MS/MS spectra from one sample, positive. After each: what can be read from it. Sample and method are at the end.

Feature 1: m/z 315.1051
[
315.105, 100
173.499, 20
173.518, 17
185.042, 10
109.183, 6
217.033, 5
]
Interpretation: Composition C12H20NaO8+; not identified further. A better scan would help confirm this. Eluted at 4.6 min.

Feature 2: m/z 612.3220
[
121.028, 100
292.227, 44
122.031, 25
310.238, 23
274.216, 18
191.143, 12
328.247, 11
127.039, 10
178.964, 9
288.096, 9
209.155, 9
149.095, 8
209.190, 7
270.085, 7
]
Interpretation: Fragments with one fitting formula: 127.039 C6H7O3+. Eluted at 8.6 min.

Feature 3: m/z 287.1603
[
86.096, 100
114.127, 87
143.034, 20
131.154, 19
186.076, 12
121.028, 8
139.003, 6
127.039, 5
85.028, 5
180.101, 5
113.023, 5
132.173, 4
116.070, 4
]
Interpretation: Tentative composition C13H23N2O5+. This spectrum alone may not be enough to confirm it. Confidence 0.76. Eluted at 1.9 min.
Peaks:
85.028 = C4H5O2+
86.096 = C5H12N+
113.023 = C5H5O3+
114.127 = C7H16N+
121.028 = C7H5O2+
127.039 = C6H7O3+
131.154 = C7H19N2+
143.034 = C6H7O4+
180.101 = C10H14NO2+
186.076 = C8H12NO4+

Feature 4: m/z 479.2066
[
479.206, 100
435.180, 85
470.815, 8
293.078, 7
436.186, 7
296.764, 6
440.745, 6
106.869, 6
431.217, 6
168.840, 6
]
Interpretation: Tentative formulas, best first: C28H31O7+ (40% of fragment height). The first would be C28H30O7 as [M+H]+. Eluted at 14.5 min.

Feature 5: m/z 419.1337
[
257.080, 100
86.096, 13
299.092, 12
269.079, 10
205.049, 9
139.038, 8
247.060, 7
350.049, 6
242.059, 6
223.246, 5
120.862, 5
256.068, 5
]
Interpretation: Mass differences fit C6H10O5 to 257.080. Fragments with one fitting formula: 139.038 C7H7O3+, 86.096 C5H12N+. Eluted at 8.4 min.

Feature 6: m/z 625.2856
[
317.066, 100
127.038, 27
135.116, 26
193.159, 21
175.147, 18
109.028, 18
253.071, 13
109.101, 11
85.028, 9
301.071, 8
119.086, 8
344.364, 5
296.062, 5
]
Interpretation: Tentative composition C31H45O13+. Confidence 0.58. Eluted at 9.4 min.
Peaks:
85.028 = C4H5O2+
109.028 = C6H5O2+
109.101 = C8H13+
119.086 = C9H11+
127.038 = C6H7O3+
135.116 = C10H15+
175.147 = C13H19+
193.159 = C13H21O+
253.071 = C12H13O6+

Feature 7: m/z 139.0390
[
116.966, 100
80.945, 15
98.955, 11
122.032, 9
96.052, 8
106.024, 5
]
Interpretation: Composition C7H7O3+; not identified further. A better scan would help confirm this. Some main peaks are unassigned, so the spectrum may be mixed. Eluted at 5.0 min.

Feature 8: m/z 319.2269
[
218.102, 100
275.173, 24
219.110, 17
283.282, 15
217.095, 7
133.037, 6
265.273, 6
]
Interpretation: Tentative composition C20H31O3+. Some main peaks are unassigned, so the spectrum may be mixed. Eluted at 13.3 min.

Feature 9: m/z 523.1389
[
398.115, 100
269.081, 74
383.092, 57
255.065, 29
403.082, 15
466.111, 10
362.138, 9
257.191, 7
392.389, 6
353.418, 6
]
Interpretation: Tentative formulas, best first: C26H28NaO8S+ (78% of fragment height). Eluted at 10.2 min.

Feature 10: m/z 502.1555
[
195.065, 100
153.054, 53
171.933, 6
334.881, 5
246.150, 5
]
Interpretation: Tentative formulas, best first: C21H28NO13+ (71% of fragment height). The first would be C21H24O13 as [M+NH4]+. Assuming C21H28NO13+: fragment formulas: 195.065 C10H11O4+, 153.054 C8H9O3+. Eluted at 5.2 min.

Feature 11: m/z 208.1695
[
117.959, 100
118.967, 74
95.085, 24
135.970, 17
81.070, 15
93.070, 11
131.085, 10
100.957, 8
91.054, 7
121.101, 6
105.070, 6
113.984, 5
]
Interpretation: Tentative composition C13H22NO+. This spectrum alone may not be enough to confirm it. Some main peaks are unassigned, so the spectrum may be mixed. Eluted at 16.4 min.

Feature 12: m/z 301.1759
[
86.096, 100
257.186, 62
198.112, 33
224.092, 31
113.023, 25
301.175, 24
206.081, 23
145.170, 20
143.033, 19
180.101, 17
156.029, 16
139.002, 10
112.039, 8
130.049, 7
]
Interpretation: Tentative composition C14H25N2O5+. Confidence 0.61. Eluted at 2.7 min.
Peaks:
86.096 = C5H12N+
112.039 = C5H6NO2+
113.023 = C5H5O3+
130.049 = C5H8NO3+
143.033 = C6H7O4+
145.170 = C8H21N2+
156.029 = C6H6NO4+
180.101 = C10H14NO2+
198.112 = C10H16NO3+
206.081 = C11H12NO3+
224.092 = C11H14NO4+
257.186 = C13H25N2O3+
301.175 = C14H25N2O5+ precursor

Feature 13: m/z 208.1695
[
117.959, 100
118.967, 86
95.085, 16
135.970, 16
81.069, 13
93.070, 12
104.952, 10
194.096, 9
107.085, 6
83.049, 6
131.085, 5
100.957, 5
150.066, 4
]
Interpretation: Tentative composition C13H22NO+. This spectrum alone may not be enough to confirm it. Some main peaks are unassigned, so the spectrum may be mixed. Eluted at 15.7 min.

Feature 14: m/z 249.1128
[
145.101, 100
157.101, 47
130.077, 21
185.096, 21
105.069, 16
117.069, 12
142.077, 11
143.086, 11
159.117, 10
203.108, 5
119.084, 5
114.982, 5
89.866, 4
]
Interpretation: Ion C14H17O4+, likely [M+H]+ of C14H16O4; structure open. Confidence 0.72. Eluted at 7.7 min.
Peaks:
105.069 = C8H9+
117.069 = C9H9+
119.084 = C9H11+
130.077 = C10H10+•
142.077 = C11H10+•
143.086 = C11H11+
145.101 = C11H13+
157.101 = C12H13+
159.117 = C12H15+
185.096 = C13H13O+

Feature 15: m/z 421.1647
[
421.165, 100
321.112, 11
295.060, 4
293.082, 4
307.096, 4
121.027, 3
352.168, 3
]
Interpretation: Tentative composition C25H25O6+. Eluted at 11.6 min.

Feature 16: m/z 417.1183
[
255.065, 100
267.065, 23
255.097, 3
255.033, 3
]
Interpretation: [M+H]+ of C21H20O9; a weak lead is Daidzin, O=c1c(-c2ccc(O)cc2)coc2cc(OC3OC(CO)C(O)C(O)C3O)ccc12 or something close to it. Confidence 0.52. Eluted at 10.5 min.
Structure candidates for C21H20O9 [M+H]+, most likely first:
Daidzin, O=c1c(-c2ccc(O)cc2)coc2cc(OC3OC(CO)C(O)C(O)C3O)ccc12 36%
not listed 64%
Peaks:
255.065 = C15H11O4+
267.065 = C16H11O4+

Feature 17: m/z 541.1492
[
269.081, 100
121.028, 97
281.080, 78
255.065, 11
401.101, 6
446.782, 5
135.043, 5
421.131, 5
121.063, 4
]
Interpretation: Tentative formulas, best first: C31H25O9+ (85% of fragment height). The first would be C31H24O9 as [M+H]+. Assuming C31H25O9+: main product ions: 401.101 C24H17O6+, 281.080 C17H13O4+, 269.081 C16H13O4+, 255.065 C15H11O4+, 135.043 C8H7O2+, 121.028 C7H5O2+. Eluted at 12.4 min.

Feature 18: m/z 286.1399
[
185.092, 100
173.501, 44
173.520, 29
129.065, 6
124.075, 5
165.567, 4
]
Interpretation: Composition C12H20N3O5+; not identified further. Confidence 0.99. Eluted at 1.6 min.
Structure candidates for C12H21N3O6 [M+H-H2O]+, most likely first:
Nicotianamine, NC(CCNC(CCN1CCC1C(=O)O)C(=O)O)C(=O)O 30%
not listed 70%
Peaks:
124.075 = C7H10NO+
129.065 = C5H9N2O2+
185.092 = C8H13N2O3+

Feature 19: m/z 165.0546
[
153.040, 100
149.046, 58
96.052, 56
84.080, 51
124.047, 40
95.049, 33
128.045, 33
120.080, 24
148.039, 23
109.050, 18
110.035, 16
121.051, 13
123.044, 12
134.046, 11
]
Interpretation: Mass differences fit C2H2O to 123.044. Fragments with one fitting formula: 123.044 C7H7O2+, 110.035 C4H4N3O+, 95.049 C6H7O+. Eluted at 2.9 min.

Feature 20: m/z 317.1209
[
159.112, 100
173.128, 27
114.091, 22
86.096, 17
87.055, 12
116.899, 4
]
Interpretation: Fragments with one fitting formula: 159.112 C7H15N2O2+, 114.091 C6H12NO+, 87.055 C3H7N2O+, 86.096 C5H12N+. Possible markers: 86.096 (leucine or isoleucine immonium). Eluted at 7.2 min.

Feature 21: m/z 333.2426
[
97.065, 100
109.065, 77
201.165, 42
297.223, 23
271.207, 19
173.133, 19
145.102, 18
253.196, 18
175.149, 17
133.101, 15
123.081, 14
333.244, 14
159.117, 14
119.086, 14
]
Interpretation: Tentative composition C21H33O3+. This spectrum alone may not be enough to confirm it. Confidence 0.66. Eluted at 11.6 min.
Peaks:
97.065 = C6H9O+
109.065 = C7H9O+
119.086 = C9H11+
123.081 = C8H11O+
133.101 = C10H13+
145.102 = C11H13+
333.244 = C21H33O3+ precursor

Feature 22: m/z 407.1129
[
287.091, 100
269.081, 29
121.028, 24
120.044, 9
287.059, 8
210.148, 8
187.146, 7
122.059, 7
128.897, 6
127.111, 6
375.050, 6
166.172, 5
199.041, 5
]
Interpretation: Fragments with one fitting formula: 122.059 C7H8NO+. Tentative formulas, best first: C20H21N2NaO4P+ (74% of fragment height). Eluted at 11.0 min.

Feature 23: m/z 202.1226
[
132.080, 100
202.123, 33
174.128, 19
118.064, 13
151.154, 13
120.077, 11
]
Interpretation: Ion C13H16NO+, likely [M+H]+ of C13H15NO; structure open. Confidence 0.79. Eluted at 11.5 min.
Peaks:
118.064 = C8H8N+
132.080 = C9H10N+
174.128 = C12H16N+
202.123 = C13H16NO+ precursor

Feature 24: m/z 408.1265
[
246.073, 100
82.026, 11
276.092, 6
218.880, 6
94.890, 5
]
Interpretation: Tentative composition C17H23NNaO9+. Confidence 0.54. Eluted at 3.6 min.
Peaks:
82.026 = C2H5NNaO+
246.073 = C11H13NNaO4+

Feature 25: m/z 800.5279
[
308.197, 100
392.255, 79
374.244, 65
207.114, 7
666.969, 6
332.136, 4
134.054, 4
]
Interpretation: Ion C42H70N7O8+, likely [2M+NH4]+ of C21H33N3O4; structure open. This ion alone may not settle the call. Confidence 0.75. Eluted at 15.3 min.
Peaks:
308.197 = C18H28O4+•
392.255 = C22H30N7+

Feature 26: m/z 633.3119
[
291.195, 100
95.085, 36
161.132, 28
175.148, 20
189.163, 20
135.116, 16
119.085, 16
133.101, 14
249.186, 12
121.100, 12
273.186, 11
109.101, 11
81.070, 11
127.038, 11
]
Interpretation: Tentative composition C30H49O14+. Confidence 0.74. Eluted at 9.9 min.
Peaks:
81.070 = C6H9+
95.085 = C7H11+
109.101 = C8H13+
119.085 = C9H11+
121.100 = C9H13+
127.038 = C6H7O3+
133.101 = C10H13+
135.116 = C10H15+
161.132 = C12H17+
175.148 = C13H19+
189.163 = C14H21+
291.195 = C18H27O3+

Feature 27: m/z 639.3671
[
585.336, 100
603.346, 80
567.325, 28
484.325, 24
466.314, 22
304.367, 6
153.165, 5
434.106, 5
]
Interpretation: No annotation. Eluted at 12.5 min.

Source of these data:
Source: Sorghum bicolor
Acquired on: Orbitrap Fusion
Method: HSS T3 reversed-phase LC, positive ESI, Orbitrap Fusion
Material: root
Strain: accession PI56
Study: Sorghum Root Metabolomics
Keywords: Sorghum, root, plant
